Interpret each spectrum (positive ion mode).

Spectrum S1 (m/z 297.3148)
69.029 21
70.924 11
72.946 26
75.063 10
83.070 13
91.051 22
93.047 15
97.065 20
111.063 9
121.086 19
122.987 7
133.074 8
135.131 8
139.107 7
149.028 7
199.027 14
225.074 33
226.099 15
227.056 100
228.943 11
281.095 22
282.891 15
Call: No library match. Formula: undetermined. Eluted at 42.8 min.

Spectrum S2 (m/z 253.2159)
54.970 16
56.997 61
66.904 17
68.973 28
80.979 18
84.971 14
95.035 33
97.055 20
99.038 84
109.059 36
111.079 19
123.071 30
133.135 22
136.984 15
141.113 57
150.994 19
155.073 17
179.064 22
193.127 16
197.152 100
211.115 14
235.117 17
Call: Ion formula probably C16H29O2+. Some main peaks are unassigned, so the spectrum may be mixed. Eluted at 42.8 min.

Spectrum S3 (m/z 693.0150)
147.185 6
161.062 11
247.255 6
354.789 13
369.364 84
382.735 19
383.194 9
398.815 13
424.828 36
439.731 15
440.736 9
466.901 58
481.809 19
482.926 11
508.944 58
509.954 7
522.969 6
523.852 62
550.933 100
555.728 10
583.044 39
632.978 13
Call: Likely inorganic or metal-containing ion. Confidence 0.65. Eluted at 42.8 min.

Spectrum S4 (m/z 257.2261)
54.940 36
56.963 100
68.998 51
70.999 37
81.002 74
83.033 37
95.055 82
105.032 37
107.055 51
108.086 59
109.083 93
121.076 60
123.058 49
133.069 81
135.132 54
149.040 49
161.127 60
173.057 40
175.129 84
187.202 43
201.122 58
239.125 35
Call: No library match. Formula: undetermined. Eluted at 42.8 min.

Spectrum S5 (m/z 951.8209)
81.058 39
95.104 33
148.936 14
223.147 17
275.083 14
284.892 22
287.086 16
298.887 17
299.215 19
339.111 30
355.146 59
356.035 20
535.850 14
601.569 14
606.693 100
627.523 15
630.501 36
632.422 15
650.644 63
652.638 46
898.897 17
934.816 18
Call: Ion formula probably C61H108NO6+. The selected precursor is its M+1 isotope peak. Eluted at 42.9 min.

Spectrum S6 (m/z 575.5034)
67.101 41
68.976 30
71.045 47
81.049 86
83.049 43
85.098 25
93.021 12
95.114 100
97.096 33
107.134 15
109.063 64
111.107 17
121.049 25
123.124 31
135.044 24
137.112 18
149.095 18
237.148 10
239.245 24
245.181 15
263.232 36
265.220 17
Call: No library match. Formula: undetermined. Eluted at 42.9 min.

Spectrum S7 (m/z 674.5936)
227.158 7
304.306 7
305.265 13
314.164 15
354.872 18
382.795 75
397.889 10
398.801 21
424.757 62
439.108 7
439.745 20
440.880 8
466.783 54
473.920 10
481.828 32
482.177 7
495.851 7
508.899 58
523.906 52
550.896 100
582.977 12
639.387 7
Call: Likely inorganic or metal-containing ion. Confidence 0.65. Eluted at 43.0 min.

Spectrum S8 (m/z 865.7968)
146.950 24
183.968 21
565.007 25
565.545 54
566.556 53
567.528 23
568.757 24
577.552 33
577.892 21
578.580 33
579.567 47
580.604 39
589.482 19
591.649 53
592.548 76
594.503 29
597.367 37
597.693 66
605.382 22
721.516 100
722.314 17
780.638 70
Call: Ion formula probably C53H105N2O6+. Another ion of the same compound would help confirm this. Eluted at 43.0 min.

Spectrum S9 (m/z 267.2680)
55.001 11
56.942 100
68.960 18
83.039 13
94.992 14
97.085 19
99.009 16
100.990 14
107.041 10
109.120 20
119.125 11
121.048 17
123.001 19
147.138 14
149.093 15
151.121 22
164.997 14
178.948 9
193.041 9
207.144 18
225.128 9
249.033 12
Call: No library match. Formula: undetermined. Eluted at 43.0 min.

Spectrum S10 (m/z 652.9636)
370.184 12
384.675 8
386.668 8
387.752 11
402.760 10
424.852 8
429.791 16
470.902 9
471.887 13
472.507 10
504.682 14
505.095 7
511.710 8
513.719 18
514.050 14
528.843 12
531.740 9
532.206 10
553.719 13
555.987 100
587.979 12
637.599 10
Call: Likely inorganic or metal-containing ion. Confidence 0.65. Eluted at 43.1 min.

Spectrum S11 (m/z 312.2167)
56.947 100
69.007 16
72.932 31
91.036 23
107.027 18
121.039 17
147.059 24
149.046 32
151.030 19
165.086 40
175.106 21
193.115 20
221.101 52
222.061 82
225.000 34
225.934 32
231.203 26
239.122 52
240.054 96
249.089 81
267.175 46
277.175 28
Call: Ion formula probably C17H30NO4+. Some main peaks are unassigned, so the spectrum may be mixed. Eluted at 43.1 min.

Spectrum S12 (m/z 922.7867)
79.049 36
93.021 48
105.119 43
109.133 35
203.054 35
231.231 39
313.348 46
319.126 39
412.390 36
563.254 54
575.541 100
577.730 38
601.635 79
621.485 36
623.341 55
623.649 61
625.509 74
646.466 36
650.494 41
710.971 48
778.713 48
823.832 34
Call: The ion is C59H104NO6+. Eluted at 43.1 min.

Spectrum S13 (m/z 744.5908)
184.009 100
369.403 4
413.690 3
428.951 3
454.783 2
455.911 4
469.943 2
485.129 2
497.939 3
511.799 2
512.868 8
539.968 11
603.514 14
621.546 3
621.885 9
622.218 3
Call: Ion formula probably C42H83NO7P+. Another ion of the same compound would help confirm this. Eluted at 43.1 min.

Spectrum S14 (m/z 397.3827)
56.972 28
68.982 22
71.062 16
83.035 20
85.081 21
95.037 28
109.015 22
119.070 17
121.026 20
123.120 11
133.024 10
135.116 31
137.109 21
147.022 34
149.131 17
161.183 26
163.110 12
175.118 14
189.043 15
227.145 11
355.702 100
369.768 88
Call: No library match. Formula: undetermined. Eluted at 43.2 min.

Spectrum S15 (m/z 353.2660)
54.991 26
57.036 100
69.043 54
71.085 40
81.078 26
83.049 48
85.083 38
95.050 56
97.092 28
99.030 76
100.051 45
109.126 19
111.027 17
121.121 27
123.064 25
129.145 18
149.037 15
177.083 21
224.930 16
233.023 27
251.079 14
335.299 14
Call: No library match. Formula: undetermined. Eluted at 43.2 min.

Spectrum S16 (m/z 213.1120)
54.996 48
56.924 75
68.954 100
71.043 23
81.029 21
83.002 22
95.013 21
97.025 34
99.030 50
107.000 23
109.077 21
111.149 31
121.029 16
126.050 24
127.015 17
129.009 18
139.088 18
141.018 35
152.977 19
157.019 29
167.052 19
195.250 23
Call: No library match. Formula: undetermined. Eluted at 43.2 min.

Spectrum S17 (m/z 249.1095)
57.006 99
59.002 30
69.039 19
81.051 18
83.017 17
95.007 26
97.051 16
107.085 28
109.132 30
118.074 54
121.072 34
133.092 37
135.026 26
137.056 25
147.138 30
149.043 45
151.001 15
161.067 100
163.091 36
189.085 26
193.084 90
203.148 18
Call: The ion is C12H18NaO4+. Another ion of the same compound would help confirm this. Some main peaks are unassigned, so the spectrum may be mixed. Eluted at 43.2 min.

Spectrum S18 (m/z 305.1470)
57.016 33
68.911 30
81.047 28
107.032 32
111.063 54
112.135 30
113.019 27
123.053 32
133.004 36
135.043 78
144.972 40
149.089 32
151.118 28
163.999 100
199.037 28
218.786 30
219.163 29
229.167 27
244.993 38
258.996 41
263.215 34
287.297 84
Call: Ion formula probably C14H22N2NaO4+. Another ion of the same compound would help confirm this. Some main peaks are unassigned, so the spectrum may be mixed. Eluted at 43.2 min.

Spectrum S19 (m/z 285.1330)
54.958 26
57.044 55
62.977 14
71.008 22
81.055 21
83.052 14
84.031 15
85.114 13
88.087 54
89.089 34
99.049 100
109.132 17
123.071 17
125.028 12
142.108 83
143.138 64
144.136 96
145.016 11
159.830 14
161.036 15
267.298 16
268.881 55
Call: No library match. Formula: undetermined. Eluted at 43.2 min.

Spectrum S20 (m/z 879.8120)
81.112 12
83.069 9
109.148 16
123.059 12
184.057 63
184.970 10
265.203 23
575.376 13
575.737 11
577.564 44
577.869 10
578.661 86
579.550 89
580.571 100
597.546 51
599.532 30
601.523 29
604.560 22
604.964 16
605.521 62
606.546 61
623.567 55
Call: Ion formula probably C54H107N2O6+. Another ion of the same compound would help confirm this. Eluted at 43.2 min.

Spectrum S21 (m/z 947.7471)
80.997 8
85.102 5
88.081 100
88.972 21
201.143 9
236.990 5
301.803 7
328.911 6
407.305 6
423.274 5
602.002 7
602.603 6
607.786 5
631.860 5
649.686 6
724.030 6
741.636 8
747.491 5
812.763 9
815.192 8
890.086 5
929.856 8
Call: Ion formula probably C59H104KO6+. Another ion of the same compound would help confirm this. Some main peaks are unassigned, so the spectrum may be mixed. Eluted at 43.3 min.

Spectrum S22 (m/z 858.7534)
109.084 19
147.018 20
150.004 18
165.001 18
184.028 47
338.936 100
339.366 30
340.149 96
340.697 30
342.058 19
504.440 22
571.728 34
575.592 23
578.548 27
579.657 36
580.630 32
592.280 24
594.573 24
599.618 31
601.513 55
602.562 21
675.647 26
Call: Ion formula probably C54H100NO6+. Eluted at 43.4 min.

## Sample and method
Species: Homo sapiens
MS platform: Orbitrap Eclipse
Preparation in this study: NIST SRM 1950 plasma lipid extract, capillary nanoLC, nanoelectrospray, Orbitrap Eclipse; data-dependent MS/MS acquired in Orbitrap or linear ion trap.
Method: MS/MS in quadrupole linear ion trap
Material: plasma (NIST SRM 1950 reference material)
Data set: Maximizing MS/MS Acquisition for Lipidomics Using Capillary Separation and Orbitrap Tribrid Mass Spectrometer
Tags: lipidomics, nanoLC, tribrid instrument
Repository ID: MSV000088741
